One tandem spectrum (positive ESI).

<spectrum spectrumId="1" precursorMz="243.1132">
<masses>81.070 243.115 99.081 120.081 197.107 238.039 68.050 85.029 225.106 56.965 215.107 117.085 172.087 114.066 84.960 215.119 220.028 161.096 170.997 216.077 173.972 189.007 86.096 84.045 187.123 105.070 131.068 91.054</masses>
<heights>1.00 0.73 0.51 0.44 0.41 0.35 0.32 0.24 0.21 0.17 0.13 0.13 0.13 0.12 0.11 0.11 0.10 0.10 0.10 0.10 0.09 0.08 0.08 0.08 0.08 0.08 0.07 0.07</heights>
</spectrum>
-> Ion C14H15N2O2+, likely [M+H]+ of C14H14N2O2; structure open. Confidence 0.73. CE 30.
Peak formulas, by exact mass: 68.050 = C4H6N+; 81.070 = C6H9+; 84.045 = C4H6NO+; 85.029 = C4H5O2+; 91.054 = C7H7+; 99.081 = C6H11O+; 105.070 = C8H9+; 120.081 = C8H10N+; 161.096 = C11H13O+ (C3H2N2O lost); 187.123 = C12H15N2+ (C2O2 lost); 197.107 = C13H13N2+ (CH2O2 lost); 215.119 = C13H15N2O+ (CO lost); 243.115 = precursor

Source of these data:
Species named by the depositors: Homo sapiens
Project: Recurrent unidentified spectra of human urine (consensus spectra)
